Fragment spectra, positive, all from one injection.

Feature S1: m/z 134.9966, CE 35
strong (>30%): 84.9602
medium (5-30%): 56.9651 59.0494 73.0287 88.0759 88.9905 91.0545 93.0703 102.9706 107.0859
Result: Probably not a sample metabolite as such: calcium adduct ion, CaC2H7O4+. Estimated probability 0.78. The spectrum may be mixed. Elutes at 386 s.

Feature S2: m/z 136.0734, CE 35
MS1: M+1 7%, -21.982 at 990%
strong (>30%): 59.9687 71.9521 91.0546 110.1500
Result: The ion is C6H11NNaO+. This ion alone may not settle the call. Elutes at 387 s.

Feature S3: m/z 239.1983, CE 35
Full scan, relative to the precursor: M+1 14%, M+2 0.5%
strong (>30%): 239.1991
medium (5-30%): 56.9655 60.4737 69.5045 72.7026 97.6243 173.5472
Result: Tentative composition C13H28NaO2+. This ion alone may not settle the call. Elutes at 387 s.

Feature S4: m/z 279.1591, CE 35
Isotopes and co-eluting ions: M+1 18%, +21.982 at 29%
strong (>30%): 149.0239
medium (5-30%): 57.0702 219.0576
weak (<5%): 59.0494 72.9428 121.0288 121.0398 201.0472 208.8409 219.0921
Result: [M+H]+ of C16H22O4; probably Dibutyl phthalate, CCCCOC(=O)c1ccccc1C(=O)OCCCC or a near isomer. Class: Benzene and substituted derivatives. Estimated probability 0.82. Elutes at 388 s.
Peak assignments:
- m/z 149.0239 C8H5O3+
- m/z 57.0702 C4H9+
Candidates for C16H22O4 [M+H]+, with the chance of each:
- Dibutyl phthalate, CCCCOC(=O)c1ccccc1C(=O)OCCCC, p=0.82
- Diisobutyl phthalate, CC(C)COC(=O)c1ccccc1C(=O)OCC(C)C, p=0.06
- none of these, p=0.12

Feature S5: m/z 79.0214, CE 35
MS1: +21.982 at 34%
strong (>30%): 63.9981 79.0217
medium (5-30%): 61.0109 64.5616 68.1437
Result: [M+H]+ of C2H6OS: Dimethyl sulfoxide, C[S+](C)[O-]. Estimated probability 0.90. Elutes at 388 s.
Peak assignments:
- m/z 79.0217 C2H7OS+ precursor
- m/z 61.0109 C2H5S+ (H2O lost)
Candidates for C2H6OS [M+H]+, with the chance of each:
- Dimethyl sulfoxide, C[S+](C)[O-], p=0.90
- none of these, p=0.10

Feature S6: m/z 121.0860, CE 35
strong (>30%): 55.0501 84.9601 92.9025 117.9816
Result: Tentative composition C5H13O3+. A better scan would help confirm this. Much of the strong signal is not assigned to this ion. The spectrum may be mixed. Elutes at 388 s.

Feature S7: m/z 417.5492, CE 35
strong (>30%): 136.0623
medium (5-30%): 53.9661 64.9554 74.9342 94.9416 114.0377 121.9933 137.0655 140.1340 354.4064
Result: Reads as multiply charged ion. This ion alone may not settle the call. Estimated probability 0.90. Elutes at 389 s.

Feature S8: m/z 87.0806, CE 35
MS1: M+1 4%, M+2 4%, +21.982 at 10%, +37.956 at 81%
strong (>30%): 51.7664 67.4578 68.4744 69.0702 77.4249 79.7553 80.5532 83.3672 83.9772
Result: The ion is C5H11O+. Much of the strong signal is not assigned to this ion. Elutes at 390 s.

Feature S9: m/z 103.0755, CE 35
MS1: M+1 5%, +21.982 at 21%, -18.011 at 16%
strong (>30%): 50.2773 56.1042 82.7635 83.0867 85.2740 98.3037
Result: Tentative composition C5H11O2+. A better scan would help confirm this. Much of the strong signal is not assigned to this ion. Elutes at 390 s.

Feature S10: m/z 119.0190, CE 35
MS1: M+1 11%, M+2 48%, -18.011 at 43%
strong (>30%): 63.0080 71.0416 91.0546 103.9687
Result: Probably not a sample metabolite as such: magnesium adduct ion, MgC2H7O4+. A better scan would help confirm this. Estimated probability 0.71. Elutes at 390 s.

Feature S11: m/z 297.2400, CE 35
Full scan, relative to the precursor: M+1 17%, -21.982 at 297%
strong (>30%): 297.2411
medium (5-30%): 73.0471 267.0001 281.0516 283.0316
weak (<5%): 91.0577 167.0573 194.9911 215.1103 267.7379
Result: The ion is C16H34NaO3+. This ion alone may not settle the call. Elutes at 391 s.

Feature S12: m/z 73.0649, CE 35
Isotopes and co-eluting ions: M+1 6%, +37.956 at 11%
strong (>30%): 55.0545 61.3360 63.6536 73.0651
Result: The ion is C4H9O+. A better scan would help confirm this. Estimated probability 0.97. Elutes at 392 s.
Peak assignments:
- m/z 73.0651 C4H9O+ precursor
- m/z 55.0545 C4H7+ (H2O lost)
Candidates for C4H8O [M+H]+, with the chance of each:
- 2-methylpropanal, CC(C)C=O, p=0.13
- Butanone, CCC(C)=O, p=0.07
- Butanal, CCCC=O, p=0.04
- none of these, p=0.76

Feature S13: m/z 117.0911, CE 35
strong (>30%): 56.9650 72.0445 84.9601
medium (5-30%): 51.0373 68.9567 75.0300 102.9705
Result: C6H13O2+; most likely C6H12O2 as [M+H]+. No structure assigned. Much of the strong signal is not assigned to this ion. The spectrum may be mixed. Elutes at 392 s.

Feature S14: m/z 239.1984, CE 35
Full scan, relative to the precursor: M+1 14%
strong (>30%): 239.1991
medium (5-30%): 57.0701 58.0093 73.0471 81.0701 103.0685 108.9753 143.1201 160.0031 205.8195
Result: Reads as siloxane background ion. A better scan would help confirm this. Estimated probability 0.93. Elutes at 393 s.

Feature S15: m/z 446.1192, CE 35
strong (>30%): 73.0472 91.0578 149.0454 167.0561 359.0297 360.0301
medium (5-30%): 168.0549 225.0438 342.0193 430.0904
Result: Reads as siloxane background ion. Estimated probability 0.95. Elutes at 393 s.

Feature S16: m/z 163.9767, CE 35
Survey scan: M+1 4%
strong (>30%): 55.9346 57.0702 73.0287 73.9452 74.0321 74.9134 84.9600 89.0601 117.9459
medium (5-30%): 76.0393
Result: Probably not a sample metabolite as such: iron adduct ion, FeC3H8O4+. A better scan would help confirm this. Estimated probability 0.83. Elutes at 393 s.

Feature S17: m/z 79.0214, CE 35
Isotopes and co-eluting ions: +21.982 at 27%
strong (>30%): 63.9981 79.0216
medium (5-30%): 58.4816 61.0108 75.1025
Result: Tentatively Dimethyl sulfoxide, C[S+](C)[O-] or a related isomer (C2H6OS, [M+H]+). Estimated probability 0.52. Elutes at 394 s.
Peak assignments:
- m/z 79.0216 C2H7OS+ precursor
- m/z 61.0108 C2H5S+ (H2O lost)
Candidates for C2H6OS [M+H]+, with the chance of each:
- Dimethyl sulfoxide, C[S+](C)[O-], p=0.41
- 2-Mercaptoethanol, OCCS, p=0.13
- 1-sulfanylethanol, CC(O)S, p=0.05
- none of these, p=0.41

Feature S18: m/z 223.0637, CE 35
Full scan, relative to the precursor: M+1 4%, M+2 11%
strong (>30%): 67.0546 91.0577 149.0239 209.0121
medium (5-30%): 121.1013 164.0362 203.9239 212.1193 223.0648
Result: By mass alone: 67.0546 C5H7+. Elutes at 394 s.

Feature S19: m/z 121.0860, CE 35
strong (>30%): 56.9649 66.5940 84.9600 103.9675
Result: The ion is C5H13O3+. A better scan would help confirm this. Much of the strong signal is not assigned to this ion. The spectrum may be mixed. Elutes at 394 s.

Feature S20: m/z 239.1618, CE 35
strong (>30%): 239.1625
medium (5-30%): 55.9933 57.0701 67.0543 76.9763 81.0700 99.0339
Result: Tentatively 12-Hydroxy lauric acid, O=C(O)CCCCCCCCCCCO or a related isomer (C12H24O3, [M+Na]+). The spectrum may be mixed. Elutes at 395 s.

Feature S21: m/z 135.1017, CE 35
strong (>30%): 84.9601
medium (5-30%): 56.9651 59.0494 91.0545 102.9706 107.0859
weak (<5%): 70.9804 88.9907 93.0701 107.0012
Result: Tentative composition C6H15O3+. Much of the strong signal is not assigned to this ion. The spectrum may be mixed. Elutes at 395 s.

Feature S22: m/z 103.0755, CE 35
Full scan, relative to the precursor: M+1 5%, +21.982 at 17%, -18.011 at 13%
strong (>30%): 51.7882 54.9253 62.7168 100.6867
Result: Tentative composition C5H11O2+. A better scan would help confirm this. Much of the strong signal is not assigned to this ion. Elutes at 395 s.

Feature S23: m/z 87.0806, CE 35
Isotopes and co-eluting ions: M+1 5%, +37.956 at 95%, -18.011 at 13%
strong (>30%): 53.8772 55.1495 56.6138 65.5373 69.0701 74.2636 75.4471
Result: The ion is C5H11O+. A better scan would help confirm this. Much of the strong signal is not assigned to this ion. Elutes at 396 s.

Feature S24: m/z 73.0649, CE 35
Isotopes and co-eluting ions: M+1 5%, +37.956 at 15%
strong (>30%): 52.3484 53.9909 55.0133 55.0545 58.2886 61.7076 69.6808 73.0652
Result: C4H9O+; most likely C4H8O as [M+H]+. No structure assigned. Much of the strong signal is not assigned to this ion. Elutes at 397 s.

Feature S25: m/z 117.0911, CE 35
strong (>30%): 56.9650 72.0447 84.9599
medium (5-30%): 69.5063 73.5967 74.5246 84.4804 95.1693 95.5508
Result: C6H13O2+; most likely C6H12O2 as [M+H]+. No structure assigned. Much of the strong signal is not assigned to this ion. The spectrum may be mixed. Elutes at 398 s.

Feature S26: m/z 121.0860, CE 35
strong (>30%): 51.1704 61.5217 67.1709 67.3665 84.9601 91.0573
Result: Tentative composition C5H13O3+. A better scan would help confirm this. Much of the strong signal is not assigned to this ion. The spectrum may be mixed. Elutes at 399 s.

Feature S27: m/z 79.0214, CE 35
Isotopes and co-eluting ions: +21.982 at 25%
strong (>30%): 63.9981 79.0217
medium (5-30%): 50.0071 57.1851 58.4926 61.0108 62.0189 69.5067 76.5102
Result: [M+H]+ of C2H6OS: Dimethyl sulfoxide, C[S+](C)[O-]. Estimated probability 0.90. Elutes at 399 s.
Peak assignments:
- m/z 79.0217 C2H7OS+ precursor
- m/z 61.0108 C2H5S+ (H2O lost)
Candidates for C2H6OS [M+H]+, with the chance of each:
- Dimethyl sulfoxide, C[S+](C)[O-], p=0.90
- none of these, p=0.10

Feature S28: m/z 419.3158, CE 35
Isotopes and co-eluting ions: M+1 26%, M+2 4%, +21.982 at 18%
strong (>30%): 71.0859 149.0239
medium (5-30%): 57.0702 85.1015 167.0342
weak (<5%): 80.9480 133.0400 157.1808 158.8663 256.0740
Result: Formula candidates: C26H43O4+ 0.86. Top candidate: [M+H]+ of C26H42O4. If C26H43O4+: peaks explained: 167.0342 C8H7O4+, 149.0239 C8H5O3+, 85.1015 C6H13+, 71.0859 C5H11+, 57.0702 C4H9+. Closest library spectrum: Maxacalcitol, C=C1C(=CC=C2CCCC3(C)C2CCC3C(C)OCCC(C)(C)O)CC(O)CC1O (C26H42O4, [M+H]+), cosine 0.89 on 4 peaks; too weak to name it. Elutes at 400 s.

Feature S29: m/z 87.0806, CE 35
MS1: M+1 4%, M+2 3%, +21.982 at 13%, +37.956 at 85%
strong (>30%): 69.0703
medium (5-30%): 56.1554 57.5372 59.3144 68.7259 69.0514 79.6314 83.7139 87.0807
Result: The ion is C5H11O+. A better scan would help confirm this. Much of the strong signal is not assigned to this ion. Elutes at 400 s.

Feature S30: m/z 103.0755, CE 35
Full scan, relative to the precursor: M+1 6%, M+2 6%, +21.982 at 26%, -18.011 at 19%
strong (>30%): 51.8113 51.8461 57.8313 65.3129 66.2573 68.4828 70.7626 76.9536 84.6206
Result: Tentative composition C5H11O2+. A better scan would help confirm this. Much of the strong signal is not assigned to this ion. Elutes at 401 s.

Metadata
Sample origin: Vibrio cholerae
Instrument: Thermo Fusion Orbitrap
Material: bacterial cells
Strain: N16961 background
Method: rp pos
Run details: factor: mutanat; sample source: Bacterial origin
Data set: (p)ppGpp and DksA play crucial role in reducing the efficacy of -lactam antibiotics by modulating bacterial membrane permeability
